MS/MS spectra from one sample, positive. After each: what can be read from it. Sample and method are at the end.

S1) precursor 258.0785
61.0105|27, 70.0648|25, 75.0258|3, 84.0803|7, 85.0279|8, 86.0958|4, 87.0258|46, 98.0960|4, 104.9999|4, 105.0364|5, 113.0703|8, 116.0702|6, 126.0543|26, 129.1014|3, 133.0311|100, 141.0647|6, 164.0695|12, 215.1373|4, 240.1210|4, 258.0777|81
Best ion formula, uncertain: C11H16NO4S+. Estimated probability 0.54. Retention 3.4 min.
Peaks: m/z 61.0105 C2H5S+; m/z 70.0648 C4H8N+; m/z 84.0803 C5H10N+; m/z 85.0279 C4H5O2+; m/z 87.0258 C4H7S+; m/z 98.0960 C6H12N+; m/z 105.0364 C4H9OS+; m/z 116.0702 C5H10NO2+; m/z 126.0543 C6H8NO2+; m/z 133.0311 C5H9O2S+; m/z 164.0695 C9H10NO2+ (loss of C2H6O2S); m/z 258.0777 C11H16NO4S+ precursor
Structure candidates for C11H15NO4S [M+H]+, most likely first: 0.35 CSCCC(C(=O)O)n1ccc(=O)c(O)c1C; 0.12 CSCCC(C(=O)O)n1c(C)cc(O)cc1=O; 0.53 other

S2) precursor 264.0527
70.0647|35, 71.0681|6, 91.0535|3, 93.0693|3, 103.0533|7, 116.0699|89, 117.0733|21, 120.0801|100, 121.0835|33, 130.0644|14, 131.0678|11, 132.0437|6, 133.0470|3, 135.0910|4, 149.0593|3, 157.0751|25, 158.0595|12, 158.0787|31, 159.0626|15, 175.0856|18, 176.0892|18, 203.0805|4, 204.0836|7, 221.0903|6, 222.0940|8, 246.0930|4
By mass alone: 157.0751 C10H9N2+, 130.0644 C9H8N+, 120.0801 C8H10N+, 116.0699 C5H10NO2+, 103.0533 C8H7+, 70.0647 C4H8N+. Often a marker: 120.0801 (phenylalanine immonium), 70.0647 (proline immonium); isomers are possible. Retention 3.5 min.

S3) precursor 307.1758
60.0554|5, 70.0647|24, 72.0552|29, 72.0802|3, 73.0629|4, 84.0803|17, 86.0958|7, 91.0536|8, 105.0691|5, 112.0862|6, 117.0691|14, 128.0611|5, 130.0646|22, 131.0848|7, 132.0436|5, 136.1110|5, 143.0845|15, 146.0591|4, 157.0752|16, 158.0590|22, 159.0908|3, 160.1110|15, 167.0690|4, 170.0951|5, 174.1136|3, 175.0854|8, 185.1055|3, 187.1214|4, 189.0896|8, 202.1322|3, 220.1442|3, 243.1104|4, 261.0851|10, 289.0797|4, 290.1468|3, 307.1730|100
Best ion formula, uncertain: C15H23N4O3+. This scan alone may not settle the call. Estimated probability 0.69. Retention 3.5 min.
Peaks: m/z 70.0647 C4H8N+; m/z 72.0802 C4H10N+; m/z 84.0803 C5H10N+; m/z 86.0958 C5H12N+; m/z 91.0536 C7H7+; m/z 105.0691 C8H9+; m/z 112.0862 C5H10N3+; m/z 117.0691 C9H9+; m/z 128.0611 C10H8+•; m/z 130.0646 C9H8N+; m/z 131.0848 C10H11+; m/z 132.0436 C8H6NO+; m/z 136.1110 C9H14N+; m/z 143.0845 C11H11+; m/z 146.0591 C9H8NO+; m/z 157.0752 C10H9N2+; m/z 158.0590 C10H8NO+; m/z 159.0908 C10H11N2+; m/z 160.1110 C11H14N+; m/z 167.0690 C9H11O3+; m/z 170.0951 C12H12N+; m/z 174.1136 C11H14N2+•; m/z 175.0854 C10H11N2O+; m/z 185.1055 C12H13N2+; m/z 187.1214 C12H15N2+; m/z 189.0896 C12H13O2+; m/z 202.1322 C12H16N3+; m/z 243.1104 C14H15N2O2+ (loss of CH8N2O); m/z 307.1730 C15H23N4O3+ precursor

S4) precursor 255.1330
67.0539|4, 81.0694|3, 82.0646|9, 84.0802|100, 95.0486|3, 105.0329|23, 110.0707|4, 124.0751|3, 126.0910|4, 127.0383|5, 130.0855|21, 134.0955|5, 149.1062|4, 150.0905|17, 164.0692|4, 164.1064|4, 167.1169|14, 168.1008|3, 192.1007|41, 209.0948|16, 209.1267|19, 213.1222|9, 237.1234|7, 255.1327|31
The ion is C12H19N2O4+. Class: Carboxylic acids and derivatives. This scan alone may not settle the call. Estimated probability 0.94. Retention 3.5 min.
Peaks: m/z 82.0646 C5H8N+; m/z 84.0802 C5H10N+; m/z 105.0329 C7H5O+; m/z 127.0383 C6H7O3+; m/z 130.0855 C6H12NO2+; m/z 134.0955 C9H12N+; m/z 150.0905 C9H12NO+; m/z 164.1064 C10H14NO+ (loss of C2H5NO3); m/z 167.1169 C9H15N2O+ (loss of C3H4O3); m/z 192.1007 C11H14NO2+ (loss of CH5NO2); m/z 209.1267 C11H17N2O2+ (loss of CH2O2); m/z 213.1222 C10H17N2O3+ (loss of C2H2O); m/z 255.1327 C12H19N2O4+ precursor
Structure candidates for C12H18N2O4 [M+H]+, most likely first: 0.05 Pyridosine, Cc1cc(=O)c(O)cn1CCCCC(N)C(=O)O; 0.03 pyrraline, NC(CCCCn1c(C=O)ccc1CO)C(=O)O; 0.03 2-acetamido-6-(5-oxo-2H-pyrrol-1-yl)hexanoic acid, CC(=O)NC(CCCCN1CC=CC1=O)C(=O)O; 0.89 other

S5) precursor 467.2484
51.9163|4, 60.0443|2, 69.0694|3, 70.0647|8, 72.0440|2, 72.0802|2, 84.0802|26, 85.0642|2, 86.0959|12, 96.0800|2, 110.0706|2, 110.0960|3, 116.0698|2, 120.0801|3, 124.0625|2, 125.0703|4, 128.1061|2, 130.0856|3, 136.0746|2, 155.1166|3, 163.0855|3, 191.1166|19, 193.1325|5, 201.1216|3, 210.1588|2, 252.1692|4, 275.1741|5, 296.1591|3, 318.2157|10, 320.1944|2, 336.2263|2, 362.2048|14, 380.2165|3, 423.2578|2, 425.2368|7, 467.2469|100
Best ion formula, uncertain: C22H35N4O7+. Estimated probability 0.66. Retention 3.5 min.
Peaks: m/z 60.0443 C2H6NO+; m/z 69.0694 C5H9+; m/z 70.0647 C4H8N+; m/z 72.0440 C3H6NO+; m/z 72.0802 C4H10N+; m/z 84.0802 C5H10N+; m/z 85.0642 C5H9O+; m/z 86.0959 C5H12N+; m/z 96.0800 C6H10N+; m/z 110.0706 C5H8N3+; m/z 110.0960 C7H12N+; m/z 116.0698 C5H10NO2+; m/z 120.0801 C8H10N+; m/z 125.0703 C6H9N2O+; m/z 128.1061 C7H14NO+; m/z 130.0856 C6H12NO2+; m/z 136.0746 C8H10NO+; m/z 155.1166 C8H15N2O+; m/z 163.0855 C9H11N2O+; m/z 191.1166 C11H15N2O+; m/z 193.1325 C11H17N2O+; m/z 201.1216 C9H17N2O3+; m/z 210.1588 C11H20N3O+; m/z 252.1692 C13H22N3O2+; m/z 275.1741 C16H23N2O2+; m/z 296.1591 C14H22N3O4+; m/z 318.2157 C18H28N3O2+; m/z 320.1944 C17H26N3O3+; m/z 336.2263 C18H30N3O3+; m/z 362.2048 C19H28N3O4+; m/z 380.2165 C19H30N3O5+ (loss of C3H5NO2); m/z 423.2578 C21H35N4O5+ (loss of CO2); m/z 425.2368 C20H33N4O6+ (loss of C2H2O); m/z 467.2469 C22H35N4O7+ precursor
Structure candidates for C22H34N4O7 [M+H]+, most likely first: 0.11 CC(=O)NC(CCCCN=c1ccn(CCCCC(NC(C)=O)C(=O)O)c(C)c1O)C(=O)O; 0.89 other

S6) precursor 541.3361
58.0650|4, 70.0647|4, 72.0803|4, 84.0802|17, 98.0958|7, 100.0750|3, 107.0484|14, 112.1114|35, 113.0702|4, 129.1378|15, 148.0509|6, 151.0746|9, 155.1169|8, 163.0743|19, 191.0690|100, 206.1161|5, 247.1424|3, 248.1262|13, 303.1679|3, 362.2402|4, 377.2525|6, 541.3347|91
Likely formula C30H44N4O5 ([M+H]+, ion C30H45N4O5+). Estimated probability 0.90. Retention 3.5 min.
Peaks: m/z 84.0802 C5H10N+; m/z 98.0958 C6H12N+; m/z 107.0484 C7H7O+; m/z 112.1114 C7H14N+; m/z 113.0702 C5H9N2O+; m/z 129.1378 C7H17N2+; m/z 151.0746 C9H11O2+; m/z 155.1169 C8H15N2O+; m/z 163.0743 C10H11O2+; m/z 191.0690 C11H11O3+; m/z 206.1161 C12H16NO2+; m/z 248.1262 C14H18NO3+; m/z 362.2402 C20H32N3O3+; m/z 377.2525 C20H33N4O3+; m/z 541.3347 C30H45N4O5+ precursor

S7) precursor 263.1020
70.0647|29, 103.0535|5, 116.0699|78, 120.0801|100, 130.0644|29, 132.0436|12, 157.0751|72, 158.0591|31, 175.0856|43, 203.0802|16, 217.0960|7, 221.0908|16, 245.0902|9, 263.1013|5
Likely formula C13H14N2O4 ([M+H]+, ion C13H15N2O4+). Estimated probability 0.72. Retention 3.6 min.
Peaks: m/z 70.0647 C4H8N+; m/z 103.0535 C8H7+; m/z 116.0699 C5H10NO2+; m/z 120.0801 C8H10N+; m/z 130.0644 C9H8N+; m/z 132.0436 C8H6NO+; m/z 157.0751 C10H9N2+; m/z 158.0591 C10H8NO+; m/z 175.0856 C10H11N2O+ (loss of C3H4O3); m/z 203.0802 C11H11N2O2+ (loss of C2H4O2); m/z 217.0960 C12H13N2O2+ (loss of CH2O2); m/z 221.0908 C11H13N2O3+ (loss of C2H2O); m/z 245.0902 C13H13N2O3+ (loss of H2O); m/z 263.1013 C13H15N2O4+ precursor
Structure candidates for C13H14N2O4 [M+H]+, most likely first: 0.16 CC(=O)N1C(C(=O)O)CC2(O)c3ccccc3NC12; 0.84 other

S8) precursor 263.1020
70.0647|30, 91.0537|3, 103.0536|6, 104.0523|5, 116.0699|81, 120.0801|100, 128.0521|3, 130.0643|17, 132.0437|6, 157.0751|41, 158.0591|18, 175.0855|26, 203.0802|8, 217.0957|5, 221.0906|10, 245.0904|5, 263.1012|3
Likely formula C13H14N2O4 ([M+H]+, ion C13H15N2O4+). Estimated probability 0.72. Retention 3.5 min.
Peaks: m/z 70.0647 C4H8N+; m/z 103.0536 C8H7+; m/z 116.0699 C5H10NO2+; m/z 120.0801 C8H10N+; m/z 130.0643 C9H8N+; m/z 132.0437 C8H6NO+; m/z 157.0751 C10H9N2+; m/z 158.0591 C10H8NO+; m/z 175.0855 C10H11N2O+ (loss of C3H4O3); m/z 203.0802 C11H11N2O2+ (loss of C2H4O2); m/z 217.0957 C12H13N2O2+ (loss of CH2O2); m/z 221.0906 C11H13N2O3+ (loss of C2H2O); m/z 245.0904 C13H13N2O3+ (loss of H2O); m/z 263.1012 C13H15N2O4+ precursor
Structure candidates for C13H14N2O4 [M+H]+, most likely first: 0.16 CC(=O)N1C(C(=O)O)CC2(O)c3ccccc3NC12; 0.84 other

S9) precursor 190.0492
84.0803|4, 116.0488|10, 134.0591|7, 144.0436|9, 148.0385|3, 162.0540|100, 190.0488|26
Tentatively Kynurenic acid, O=C(O)c1cc(=O)c2ccccc2[nH]1 (C10H7NO3, [M+H]+). Class: Quinolines and derivatives. Estimated probability 0.68. Retention 3.4 min.
Peaks: m/z 116.0488 C8H6N+ (loss of C2H2O3); m/z 134.0591 C8H8NO+ (loss of C2O2); m/z 144.0436 C9H6NO+ (loss of CH2O2); m/z 162.0540 C9H8NO2+ (loss of CO); m/z 190.0488 C10H8NO3+ precursor
Structure candidates for C10H7NO3 [M+H]+, most likely first: 0.68 Kynurenic acid, O=C(O)c1cc(=O)c2ccccc2[nH]1; 0.05 8-hydroxy-2-quinolinecarboxylic acid, O=C(O)c1ccc2cccc(O)c2n1; 0.27 other

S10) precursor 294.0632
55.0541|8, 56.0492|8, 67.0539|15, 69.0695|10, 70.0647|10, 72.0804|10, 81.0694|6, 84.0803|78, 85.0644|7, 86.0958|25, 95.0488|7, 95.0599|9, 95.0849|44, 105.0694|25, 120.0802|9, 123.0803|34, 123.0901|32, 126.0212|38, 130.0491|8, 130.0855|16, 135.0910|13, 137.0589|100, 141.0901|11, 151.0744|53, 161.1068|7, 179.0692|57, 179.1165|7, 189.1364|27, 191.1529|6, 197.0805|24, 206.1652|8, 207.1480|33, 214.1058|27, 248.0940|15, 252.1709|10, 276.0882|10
Losses from the precursor: SO3 to 214.1058. By mass alone: 161.1068 C10H13N2+, 141.0901 C8H13O2+, 135.0910 C8H11N2+, 130.0855 C6H12NO2+, 130.0491 C5H8NO3+, 123.0803 C8H11O+, 120.0802 C8H10N+, 105.0694 C8H9+, 95.0849 C7H11+, 95.0599 C5H7N2+, 95.0488 C6H7O+, 86.0958 C5H12N+, 85.0644 C5H9O+, 84.0803 C5H10N+, 81.0694 C6H9+, 72.0804 C4H10N+, 70.0647 C4H8N+, 69.0695 C5H9+, 67.0539 C5H7+, 56.0492 C3H6N+, 55.0541 C4H7+. Often a marker: 86.0958 (leucine or isoleucine immonium), 84.0803 (lysine or pipecolate immonium); isomers are possible. Tentative formulas, best first: C10H16NO7S+ 0.11. Retention 3.5 min.

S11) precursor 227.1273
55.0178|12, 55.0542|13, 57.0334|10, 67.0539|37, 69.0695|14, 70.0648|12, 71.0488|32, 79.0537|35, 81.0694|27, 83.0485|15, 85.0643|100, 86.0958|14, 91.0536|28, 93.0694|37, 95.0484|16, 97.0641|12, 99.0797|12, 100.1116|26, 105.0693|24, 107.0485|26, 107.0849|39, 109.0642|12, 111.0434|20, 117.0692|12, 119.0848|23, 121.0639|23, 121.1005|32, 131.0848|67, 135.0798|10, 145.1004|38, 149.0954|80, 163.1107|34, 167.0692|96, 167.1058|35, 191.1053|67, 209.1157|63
Losses from the precursor: H2O to 209.1157, 2 H2O to 191.1053, C2H4O2 to 167.1058, CH2O2 + H2O to 163.1107. By mass alone: 163.1107 C11H15O+, 149.0954 C10H13O+, 135.0798 C9H11O+, 121.1005 C9H13+, 121.0639 C8H9O+, 119.0848 C9H11+, 111.0434 C6H7O2+, 109.0642 C7H9O+, 107.0849 C8H11+, 107.0485 C7H7O+, 105.0693 C8H9+, 99.0797 C6H11O+, 97.0641 C6H9O+, 95.0484 C6H7O+, 93.0694 C7H9+, 91.0536 C7H7+, 86.0958 C5H12N+, 85.0643 C5H9O+, 83.0485 C5H7O+, 81.0694 C6H9+, 79.0537 C6H7+, 71.0488 C4H7O+, 70.0648 C4H8N+, 69.0695 C5H9+, 67.0539 C5H7+, 57.0334 C3H5O+, 55.0542 C4H7+, 55.0178 C3H3O+. Often a marker: 91.0536 (benzyl or tropylium); isomers are possible. Retention 3.6 min.

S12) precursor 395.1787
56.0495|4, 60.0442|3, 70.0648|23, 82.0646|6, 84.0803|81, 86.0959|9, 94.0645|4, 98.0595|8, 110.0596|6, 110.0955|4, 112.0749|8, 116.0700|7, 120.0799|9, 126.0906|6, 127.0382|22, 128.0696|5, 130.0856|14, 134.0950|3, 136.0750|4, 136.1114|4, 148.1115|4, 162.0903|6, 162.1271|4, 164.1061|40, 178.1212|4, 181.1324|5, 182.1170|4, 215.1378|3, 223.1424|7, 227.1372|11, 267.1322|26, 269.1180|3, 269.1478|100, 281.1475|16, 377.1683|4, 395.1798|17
Tentative formulas, best first: C19H27N2O7+ 0.63. The first would be C19H26N2O7 as [M+H]+. Under C19H27N2O7+: peaks explained: 377.1683 C19H25N2O6+, 281.1475 C14H21N2O4+, 269.1478 C13H21N2O4+, 267.1322 C13H19N2O4+, 227.1372 C11H19N2O3+, 223.1424 C12H19N2O2+, 181.1324 C10H17N2O+, 164.1061 C10H14NO+, 162.1271 C11H16N+, 162.0903 C10H12NO+, 148.1115 C10H14N+, 136.1114 C9H14N+, 136.0750 C8H10NO+, 130.0856 C6H12NO2+, 128.0696 C6H10NO2+, 127.0382 C6H7O3+, 126.0906 C7H12NO+, 120.0799 C8H10N+, 116.0700 C5H10NO2+, 112.0749 C6H10NO+, 110.0955 C7H12N+, 110.0596 C6H8NO+, 98.0595 C5H8NO+, 86.0959 C5H12N+, 84.0803 C5H10N+, 82.0646 C5H8N+, 70.0648 C4H8N+. Retention 3.4 min.

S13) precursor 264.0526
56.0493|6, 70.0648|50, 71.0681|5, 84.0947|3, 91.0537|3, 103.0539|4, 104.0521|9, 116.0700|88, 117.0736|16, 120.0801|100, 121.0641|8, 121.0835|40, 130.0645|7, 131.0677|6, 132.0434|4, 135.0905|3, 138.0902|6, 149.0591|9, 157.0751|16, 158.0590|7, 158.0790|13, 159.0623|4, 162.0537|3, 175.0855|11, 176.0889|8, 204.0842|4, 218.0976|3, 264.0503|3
By mass alone: 157.0751 C10H9N2+, 138.0902 C8H12NO+, 130.0645 C9H8N+, 121.0641 C8H9O+, 120.0801 C8H10N+, 116.0700 C5H10NO2+, 70.0648 C4H8N+, 56.0493 C3H6N+. Often a marker: 120.0801 (phenylalanine immonium), 70.0648 (proline immonium); isomers are possible. Tentative formulas, best first: C12H11ClN3O2+ 0.12. Retention 3.5 min.

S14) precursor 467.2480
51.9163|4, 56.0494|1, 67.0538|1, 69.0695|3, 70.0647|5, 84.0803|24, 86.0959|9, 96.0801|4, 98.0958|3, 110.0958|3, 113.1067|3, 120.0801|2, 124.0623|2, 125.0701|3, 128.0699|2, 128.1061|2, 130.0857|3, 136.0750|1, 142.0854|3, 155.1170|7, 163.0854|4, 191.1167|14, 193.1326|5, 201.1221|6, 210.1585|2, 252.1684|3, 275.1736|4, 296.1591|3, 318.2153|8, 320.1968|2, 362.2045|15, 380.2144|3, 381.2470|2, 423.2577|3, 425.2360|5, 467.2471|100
Best ion formula, uncertain: C22H35N4O7+. Estimated probability 0.54. Retention 3.4 min.
Peaks: m/z 56.0494 C3H6N+; m/z 67.0538 C5H7+; m/z 69.0695 C5H9+; m/z 70.0647 C4H8N+; m/z 84.0803 C5H10N+; m/z 86.0959 C5H12N+; m/z 96.0801 C6H10N+; m/z 98.0958 C6H12N+; m/z 110.0958 C7H12N+; m/z 113.1067 C6H13N2+; m/z 120.0801 C8H10N+; m/z 125.0701 C6H9N2O+; m/z 128.0699 C6H10NO2+; m/z 128.1061 C7H14NO+; m/z 130.0857 C6H12NO2+; m/z 136.0750 C8H10NO+; m/z 142.0854 C7H12NO2+; m/z 155.1170 C8H15N2O+; m/z 163.0854 C9H11N2O+; m/z 191.1167 C11H15N2O+; m/z 193.1326 C11H17N2O+; m/z 201.1221 C9H17N2O3+; m/z 210.1585 C11H20N3O+; m/z 252.1684 C13H22N3O2+; m/z 275.1736 C16H23N2O2+; m/z 296.1591 C14H22N3O4+; m/z 318.2153 C18H28N3O2+; m/z 362.2045 C19H28N3O4+; m/z 380.2144 C19H30N3O5+ (loss of C3H5NO2); m/z 381.2470 C19H33N4O4+ (loss of C3H2O3); m/z 423.2577 C21H35N4O5+ (loss of CO2); m/z 425.2360 C20H33N4O6+ (loss of C2H2O); m/z 467.2471 C22H35N4O7+ precursor

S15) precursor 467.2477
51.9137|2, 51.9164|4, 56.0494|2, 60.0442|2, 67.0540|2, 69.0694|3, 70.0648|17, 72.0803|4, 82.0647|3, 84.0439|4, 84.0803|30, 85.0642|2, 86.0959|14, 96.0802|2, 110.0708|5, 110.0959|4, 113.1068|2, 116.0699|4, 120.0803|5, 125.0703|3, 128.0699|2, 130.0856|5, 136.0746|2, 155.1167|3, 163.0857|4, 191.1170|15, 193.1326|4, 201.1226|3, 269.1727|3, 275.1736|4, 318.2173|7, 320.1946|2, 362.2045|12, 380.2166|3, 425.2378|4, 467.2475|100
Best ion formula, uncertain: C22H35N4O7+. Estimated probability 0.66. Retention 3.6 min.
Peaks: m/z 56.0494 C3H6N+; m/z 60.0442 C2H6NO+; m/z 67.0540 C5H7+; m/z 69.0694 C5H9+; m/z 70.0648 C4H8N+; m/z 72.0803 C4H10N+; m/z 82.0647 C5H8N+; m/z 84.0439 C4H6NO+; m/z 84.0803 C5H10N+; m/z 85.0642 C5H9O+; m/z 86.0959 C5H12N+; m/z 96.0802 C6H10N+; m/z 110.0708 C5H8N3+; m/z 110.0959 C7H12N+; m/z 113.1068 C6H13N2+; m/z 116.0699 C5H10NO2+; m/z 120.0803 C8H10N+; m/z 125.0703 C6H9N2O+; m/z 128.0699 C6H10NO2+; m/z 130.0856 C6H12NO2+; m/z 136.0746 C8H10NO+; m/z 155.1167 C8H15N2O+; m/z 163.0857 C9H11N2O+; m/z 191.1170 C11H15N2O+; m/z 193.1326 C11H17N2O+; m/z 201.1226 C9H17N2O3+; m/z 269.1727 C15H25O4+; m/z 275.1736 C16H23N2O2+; m/z 318.2173 C20H30O3+•; m/z 320.1946 C17H26N3O3+; m/z 362.2045 C19H28N3O4+; m/z 380.2166 C19H30N3O5+ (loss of C3H5NO2); m/z 425.2378 C20H33N4O6+ (loss of C2H2O); m/z 467.2475 C22H35N4O7+ precursor
Structure candidates for C22H34N4O7 [M+H]+, most likely first: 0.11 CC(=O)NC(CCCCN=c1ccn(CCCCC(NC(C)=O)C(=O)O)c(C)c1O)C(=O)O; 0.89 other

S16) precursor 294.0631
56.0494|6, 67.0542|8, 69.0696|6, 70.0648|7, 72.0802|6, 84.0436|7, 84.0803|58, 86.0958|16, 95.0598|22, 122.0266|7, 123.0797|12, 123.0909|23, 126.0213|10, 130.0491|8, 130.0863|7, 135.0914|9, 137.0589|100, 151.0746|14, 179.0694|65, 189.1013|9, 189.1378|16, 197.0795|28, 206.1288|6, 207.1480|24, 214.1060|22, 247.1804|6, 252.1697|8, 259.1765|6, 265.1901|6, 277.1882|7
Losses from the precursor: SO3 to 214.1060. By mass alone: 135.0914 C8H11N2+, 130.0491 C5H8NO3+, 123.0909 C7H11N2+, 123.0797 C8H11O+, 95.0598 C5H7N2+, 86.0958 C5H12N+, 84.0803 C5H10N+, 84.0436 C4H6NO+, 72.0802 C4H10N+, 70.0648 C4H8N+, 69.0696 C5H9+, 67.0542 C5H7+, 56.0494 C3H6N+. Often a marker: 86.0958 (leucine or isoleucine immonium), 84.0803 (lysine or pipecolate immonium); isomers are possible. Retention 3.4 min.

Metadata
Source: Mus musculus
MS platform: Q Exactive
Sample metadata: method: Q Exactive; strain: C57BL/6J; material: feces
Study: Hyperglycemic Gut Antibiotic Resilience
Accession: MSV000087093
